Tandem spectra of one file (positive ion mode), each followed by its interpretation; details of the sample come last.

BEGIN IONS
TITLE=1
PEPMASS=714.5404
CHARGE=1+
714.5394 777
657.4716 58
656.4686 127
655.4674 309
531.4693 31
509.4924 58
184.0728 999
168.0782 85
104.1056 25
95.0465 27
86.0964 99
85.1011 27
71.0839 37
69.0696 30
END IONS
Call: Main product ions: 655.4674 C35H69NaO7P+, 86.0964 C5H12N+. Tentative composition C38H78NNaO7P+. Class: Glycerophospholipids. Confidence 0.89. Retention 518 s.

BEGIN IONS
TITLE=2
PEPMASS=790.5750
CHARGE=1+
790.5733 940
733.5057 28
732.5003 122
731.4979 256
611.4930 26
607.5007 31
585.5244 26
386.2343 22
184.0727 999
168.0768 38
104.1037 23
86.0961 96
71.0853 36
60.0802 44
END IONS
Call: Main product ions: 731.4979 C41H73NaO7P+, 86.0961 C5H12N+, 60.0802 C3H10N+. Tentative composition C44H82NNaO7P+. Class: Glycerophospholipids. Confidence 0.74. Retention 518 s.

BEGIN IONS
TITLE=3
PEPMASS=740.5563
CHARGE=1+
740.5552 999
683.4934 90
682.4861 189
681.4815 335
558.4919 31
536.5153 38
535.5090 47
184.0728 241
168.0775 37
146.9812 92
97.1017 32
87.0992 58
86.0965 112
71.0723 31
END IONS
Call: Fragments: 681.4815 C37H71NaO7P+, 535.5090 C35H67O3+, 146.9812 C2H5NaO4P+, 86.0965 C5H12N+. Likely formula C40H80NO7P ([M+Na]+, ion C40H80NNaO7P+). Confidence 0.78. Retention 521 s.

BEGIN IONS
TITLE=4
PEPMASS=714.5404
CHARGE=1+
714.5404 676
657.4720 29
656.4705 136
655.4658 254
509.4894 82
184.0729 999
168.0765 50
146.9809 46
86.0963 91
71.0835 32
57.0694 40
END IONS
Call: Fragments: 655.4658 C35H69NaO7P+, 146.9809 C2H5NaO4P+, 86.0963 C5H12N+, 57.0694 C4H9+. Tentative composition C38H78NNaO7P+. Confidence 0.89. Retention 515 s.

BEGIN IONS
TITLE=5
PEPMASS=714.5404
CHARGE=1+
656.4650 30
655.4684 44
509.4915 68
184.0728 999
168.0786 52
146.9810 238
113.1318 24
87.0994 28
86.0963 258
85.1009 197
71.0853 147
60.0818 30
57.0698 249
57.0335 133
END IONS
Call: Tentative composition C38H78NNaO7P+. This scan alone may not settle the call. Confidence 0.87. Retention 514 s.

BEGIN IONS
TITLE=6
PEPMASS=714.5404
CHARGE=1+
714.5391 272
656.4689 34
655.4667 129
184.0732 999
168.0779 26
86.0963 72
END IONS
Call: Tentative composition C38H78NNaO7P+. This scan alone may not settle the call. Confidence 0.85. Retention 524 s.

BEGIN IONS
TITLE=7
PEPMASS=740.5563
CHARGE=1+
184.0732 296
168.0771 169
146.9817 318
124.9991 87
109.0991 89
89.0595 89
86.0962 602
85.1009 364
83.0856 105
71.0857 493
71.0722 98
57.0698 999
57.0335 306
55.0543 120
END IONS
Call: Probably PC O-32:1, C40H80NO7P, as [M+Na]+. This scan alone may not settle the call. Confidence 0.75. Retention 518 s.

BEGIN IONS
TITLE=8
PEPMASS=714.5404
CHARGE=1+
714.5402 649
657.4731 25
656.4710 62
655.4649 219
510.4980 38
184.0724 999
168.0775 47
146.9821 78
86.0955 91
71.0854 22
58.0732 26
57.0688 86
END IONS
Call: Tentative composition C38H78NNaO7P+. This scan alone may not settle the call. Confidence 0.87. Retention 522 s.

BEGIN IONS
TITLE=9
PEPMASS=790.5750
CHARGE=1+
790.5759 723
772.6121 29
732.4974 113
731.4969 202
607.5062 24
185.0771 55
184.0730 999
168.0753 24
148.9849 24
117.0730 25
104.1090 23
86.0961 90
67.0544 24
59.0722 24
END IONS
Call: Peaks explained: 732.4974 C40H72NNaO7P+, 731.4969 C41H73NaO7P+, 86.0961 C5H12N+. Tentative composition C44H82NNaO7P+. Class: Glycerophospholipids. Confidence 0.74. Retention 522 s.

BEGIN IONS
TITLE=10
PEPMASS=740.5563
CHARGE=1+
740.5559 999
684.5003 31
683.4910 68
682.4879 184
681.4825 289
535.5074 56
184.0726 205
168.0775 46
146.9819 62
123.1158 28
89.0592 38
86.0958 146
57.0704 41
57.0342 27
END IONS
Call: Peaks explained: 681.4825 C37H71NaO7P+, 146.9819 C2H5NaO4P+, 123.1158 C9H15+, 86.0958 C5H12N+, 57.0704 C4H9+, 57.0342 C3H5O+. Likely formula C40H80NO7P ([M+Na]+, ion C40H80NNaO7P+). Class: Glycerophospholipids. Confidence 0.79. Retention 523 s.

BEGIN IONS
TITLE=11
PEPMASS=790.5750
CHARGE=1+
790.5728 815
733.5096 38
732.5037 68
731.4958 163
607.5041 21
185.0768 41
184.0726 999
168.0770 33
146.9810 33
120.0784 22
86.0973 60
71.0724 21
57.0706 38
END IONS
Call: Fragments: 731.4958 C41H73NaO7P+, 86.0973 C5H12N+. Tentative composition C44H82NNaO7P+. Confidence 0.74. Retention 519 s.

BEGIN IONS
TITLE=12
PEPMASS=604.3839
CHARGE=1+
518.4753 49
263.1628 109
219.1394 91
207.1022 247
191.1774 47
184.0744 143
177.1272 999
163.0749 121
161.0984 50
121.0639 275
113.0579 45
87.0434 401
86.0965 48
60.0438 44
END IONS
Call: Fragments: 207.1022 C12H15O3+, 177.1272 C12H17O+, 121.0639 C8H9O+, 87.0434 C4H7O2+. [M+NH4]+ of C34H50O8, probably Cc1cc(CCC(=O)OCCOCCOCCOC(=O)CCc2cc(C)c(O)c(C(C)(C)C)c2)cc(C(C)(C)C)c1O. Confidence 0.81. Retention 516 s.
Ranked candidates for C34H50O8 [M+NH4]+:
Cc1cc(CCC(=O)OCCOCCOCCOC(=O)CCc2cc(C)c(O)c(C(C)(C)C)c2)cc(C(C)(C)C)c1O (0.81)
not listed (0.19)

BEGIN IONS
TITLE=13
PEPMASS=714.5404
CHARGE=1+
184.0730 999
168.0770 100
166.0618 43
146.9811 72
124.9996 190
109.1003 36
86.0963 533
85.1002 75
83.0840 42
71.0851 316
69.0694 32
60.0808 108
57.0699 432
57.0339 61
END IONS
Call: Assigned ions: 86.0963 C5H12N+, 57.0699 C4H9+. Tentative composition C38H78NNaO7P+. Class: Glycerophospholipids. Confidence 0.67. Retention 522 s.

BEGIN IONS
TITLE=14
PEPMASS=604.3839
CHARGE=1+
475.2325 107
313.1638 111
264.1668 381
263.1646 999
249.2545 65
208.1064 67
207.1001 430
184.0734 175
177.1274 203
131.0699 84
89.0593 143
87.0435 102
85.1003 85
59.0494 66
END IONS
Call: Fragment formulas: 475.2325 C26H35O8+, 313.1638 C16H25O6+, 263.1646 C16H23O3+, 177.1274 C12H17O+, 87.0435 C4H7O2+, 85.1003 C6H13+. [M+NH4]+ of C34H50O8, probably Cc1cc(CCC(=O)OCCOCCOCCOC(=O)CCc2cc(C)c(O)c(C(C)(C)C)c2)cc(C(C)(C)C)c1O. Confidence 0.70. Retention 516 s.
Ranked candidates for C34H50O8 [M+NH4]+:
Cc1cc(CCC(=O)OCCOCCOCCOC(=O)CCc2cc(C)c(O)c(C(C)(C)C)c2)cc(C(C)(C)C)c1O (0.70)
Cc1cc(O)c(C(C)(C)C)cc1CCC(=O)OCCOCCOCCOC(=O)CCc1cc(C(C)(C)C)c(O)cc1C (0.05)
not listed (0.25)

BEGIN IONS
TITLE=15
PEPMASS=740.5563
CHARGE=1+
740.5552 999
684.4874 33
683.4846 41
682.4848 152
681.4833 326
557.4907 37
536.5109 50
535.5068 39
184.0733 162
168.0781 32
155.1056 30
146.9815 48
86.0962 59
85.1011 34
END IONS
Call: Fragments: 681.4833 C37H71NaO7P+, 146.9815 C2H5NaO4P+, 86.0962 C5H12N+. Likely formula C40H80NO7P ([M+Na]+, ion C40H80NNaO7P+). Confidence 0.77. Retention 518 s.

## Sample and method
Organism: Tunicata
Instrument: 6545 Q-TOF LC/MS
Preparation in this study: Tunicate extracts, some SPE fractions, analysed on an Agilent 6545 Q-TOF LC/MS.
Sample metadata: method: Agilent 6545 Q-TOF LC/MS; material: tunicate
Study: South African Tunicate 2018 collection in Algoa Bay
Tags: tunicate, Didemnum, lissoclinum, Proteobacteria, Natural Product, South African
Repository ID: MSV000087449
